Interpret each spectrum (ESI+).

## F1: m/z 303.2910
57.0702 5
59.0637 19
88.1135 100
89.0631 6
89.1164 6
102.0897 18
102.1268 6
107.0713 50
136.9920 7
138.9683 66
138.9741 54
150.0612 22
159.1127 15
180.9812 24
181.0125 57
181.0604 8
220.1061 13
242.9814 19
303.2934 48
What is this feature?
Ion formula probably C18H39O3+. Another ion of the same compound would help confirm this. Retention 168 s.

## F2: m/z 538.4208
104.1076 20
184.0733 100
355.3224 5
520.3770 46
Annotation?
Tentatively the lipid LPC O-20:0 (C28H60NO6P, [M+H]+). Estimated probability 0.64. Retention 169 s.
Fragment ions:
- m/z 104.1076 C5H14NO+
- m/z 184.0733 C5H15NO4P+
- m/z 355.3224 C22H43O3+

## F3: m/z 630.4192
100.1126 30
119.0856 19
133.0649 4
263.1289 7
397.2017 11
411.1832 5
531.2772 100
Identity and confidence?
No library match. No formula scored well. Low-mass fragments fit 119.0856 C9H11+, 100.1126 C6H14N+. Retention 176 s.

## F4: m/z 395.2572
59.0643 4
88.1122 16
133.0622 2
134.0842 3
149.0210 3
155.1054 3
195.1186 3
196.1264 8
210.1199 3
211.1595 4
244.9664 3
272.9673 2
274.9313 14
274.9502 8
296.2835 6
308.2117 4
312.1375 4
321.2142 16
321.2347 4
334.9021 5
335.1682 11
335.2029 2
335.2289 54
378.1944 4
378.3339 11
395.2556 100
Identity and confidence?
Ion formula probably C21H40KO4+. Another ion of the same compound would help confirm this. Retention 177 s.

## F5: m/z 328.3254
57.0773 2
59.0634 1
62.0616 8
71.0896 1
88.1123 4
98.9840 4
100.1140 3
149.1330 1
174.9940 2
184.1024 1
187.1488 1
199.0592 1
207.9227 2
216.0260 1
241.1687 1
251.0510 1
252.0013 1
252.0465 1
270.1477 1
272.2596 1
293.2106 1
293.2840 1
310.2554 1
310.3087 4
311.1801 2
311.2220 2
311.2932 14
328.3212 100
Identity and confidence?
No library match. No formula scored well. Low-mass fragments fit 88.1123 C5H14N+. Retention 194 s.

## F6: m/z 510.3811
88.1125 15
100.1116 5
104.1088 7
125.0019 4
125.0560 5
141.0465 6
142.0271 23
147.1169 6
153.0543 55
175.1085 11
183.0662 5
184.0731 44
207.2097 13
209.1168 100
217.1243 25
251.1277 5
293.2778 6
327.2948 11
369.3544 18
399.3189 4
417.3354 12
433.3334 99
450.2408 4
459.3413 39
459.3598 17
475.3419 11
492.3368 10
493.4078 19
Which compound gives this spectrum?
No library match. No formula scored well. Losses from the precursor: H2O + NH3 to 475.3419. Low-mass fragments fit 147.1169 C11H15+, 88.1125 C5H14N+. Retention 210 s.

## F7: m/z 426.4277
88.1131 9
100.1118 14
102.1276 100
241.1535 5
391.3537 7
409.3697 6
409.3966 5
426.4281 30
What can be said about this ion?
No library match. No formula scored well. Low-mass fragments fit 102.1276 C6H16N+, 100.1118 C6H14N+, 88.1131 C5H14N+. Retention 242 s.

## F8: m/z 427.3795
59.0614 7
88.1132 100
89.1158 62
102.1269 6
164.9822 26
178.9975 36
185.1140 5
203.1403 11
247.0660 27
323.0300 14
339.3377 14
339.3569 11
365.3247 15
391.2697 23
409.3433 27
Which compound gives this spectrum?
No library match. No formula scored well. Low-mass fragments fit 102.1269 C6H16N+, 88.1132 C5H14N+, 59.0614 C2H7N2+. Retention 266 s.

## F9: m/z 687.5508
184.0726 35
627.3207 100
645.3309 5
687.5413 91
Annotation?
The ion is C38H76N2O6P+. Retention 293 s.

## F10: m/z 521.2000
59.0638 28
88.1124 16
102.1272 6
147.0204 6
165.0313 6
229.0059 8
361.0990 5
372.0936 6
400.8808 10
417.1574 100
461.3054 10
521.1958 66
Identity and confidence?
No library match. No formula scored well. Low-mass fragments fit 102.1272 C6H16N+, 88.1124 C5H14N+. Retention 300 s.

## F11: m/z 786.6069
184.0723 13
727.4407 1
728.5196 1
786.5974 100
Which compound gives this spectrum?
Ion formula probably C44H85NO8P+. A better scan would help confirm this. Estimated probability 0.55. Retention 308 s.
Fragment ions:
- m/z 184.0723 C9H12O4+•
- m/z 728.5196 C40H75NO8P+ loss of C4H10
- m/z 786.5974 C44H85NO8P+ precursor

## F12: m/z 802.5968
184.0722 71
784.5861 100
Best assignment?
C44H85NO9P+; most likely C44H84NO9P as [M+H]+. No structure assigned. Estimated probability 0.80. Retention 308 s.
Fragment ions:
- m/z 184.0722 C9H12O4+•
- m/z 784.5861 C44H83NO8P+ loss of H2O

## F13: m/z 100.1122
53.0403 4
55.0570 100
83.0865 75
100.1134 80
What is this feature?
The ion is C6H14N+. A better scan would help confirm this. Retention 322 s.

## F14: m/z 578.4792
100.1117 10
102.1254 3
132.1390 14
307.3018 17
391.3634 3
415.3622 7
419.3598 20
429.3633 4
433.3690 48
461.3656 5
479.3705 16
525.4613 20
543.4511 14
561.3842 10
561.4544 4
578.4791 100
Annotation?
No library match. No formula scored well. Low-mass fragments fit 132.1390 C7H18NO+, 100.1117 C6H14N+. Retention 328 s.

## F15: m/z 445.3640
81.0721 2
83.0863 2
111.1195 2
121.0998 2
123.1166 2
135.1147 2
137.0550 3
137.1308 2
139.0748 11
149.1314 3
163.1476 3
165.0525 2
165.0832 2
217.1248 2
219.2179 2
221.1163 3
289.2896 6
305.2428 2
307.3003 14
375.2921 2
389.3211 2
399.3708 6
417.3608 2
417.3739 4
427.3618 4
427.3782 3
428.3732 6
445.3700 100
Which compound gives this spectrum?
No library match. No formula scored well. Low-mass fragments fit 123.1166 C9H15+, 83.0863 C6H11+. Retention 406 s.

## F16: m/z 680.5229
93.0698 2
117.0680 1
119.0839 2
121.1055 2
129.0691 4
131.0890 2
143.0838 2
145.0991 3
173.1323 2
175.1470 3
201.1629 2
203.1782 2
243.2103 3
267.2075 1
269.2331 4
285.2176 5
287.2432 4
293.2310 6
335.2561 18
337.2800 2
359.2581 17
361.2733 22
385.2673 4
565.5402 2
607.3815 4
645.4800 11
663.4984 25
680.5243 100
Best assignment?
C43H70NO5+; most likely C43H66O5 as [M+NH4]+. No structure assigned. Estimated probability 0.95. Retention 406 s.
Fragment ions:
- m/z 93.0698 C7H9+
- m/z 129.0691 C10H9+
- m/z 173.1323 C13H17+
- m/z 201.1629 C15H21+
- m/z 243.2103 C18H27+
- m/z 293.2310 C15H33O5+
- m/z 359.2581 C23H35O3+
- m/z 361.2733 C23H37O3+
- m/z 663.4984 C43H67O5+ loss of NH3
- m/z 680.5243 C43H70NO5+ precursor

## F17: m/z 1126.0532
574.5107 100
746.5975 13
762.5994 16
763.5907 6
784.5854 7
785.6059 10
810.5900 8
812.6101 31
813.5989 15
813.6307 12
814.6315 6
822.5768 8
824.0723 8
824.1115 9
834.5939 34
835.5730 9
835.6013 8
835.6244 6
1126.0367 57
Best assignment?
The ion is C70H138N2NaO6+. Another ion of the same compound would help confirm this. Some main peaks are unassigned, so the spectrum may be mixed. Retention 431 s.

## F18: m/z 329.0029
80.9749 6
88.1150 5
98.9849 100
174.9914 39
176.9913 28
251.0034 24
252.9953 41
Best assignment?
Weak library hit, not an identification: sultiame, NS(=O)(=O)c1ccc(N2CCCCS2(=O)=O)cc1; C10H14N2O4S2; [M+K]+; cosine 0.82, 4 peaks. No formula scored well. Retention 449 s.

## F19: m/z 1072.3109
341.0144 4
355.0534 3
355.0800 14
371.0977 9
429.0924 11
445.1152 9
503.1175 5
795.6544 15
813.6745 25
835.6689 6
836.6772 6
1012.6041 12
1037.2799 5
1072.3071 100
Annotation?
Likely siloxane background ion. A better scan would help confirm this. Estimated probability 0.93. Retention 462 s.

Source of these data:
Source: Rattus norvegicus
This injection: method: RP LC-QTOF; treatment: 8 weeks exercise training; material: plasma; strain: low responder to training (LRT); sex: Female; time: 106 week of age
Data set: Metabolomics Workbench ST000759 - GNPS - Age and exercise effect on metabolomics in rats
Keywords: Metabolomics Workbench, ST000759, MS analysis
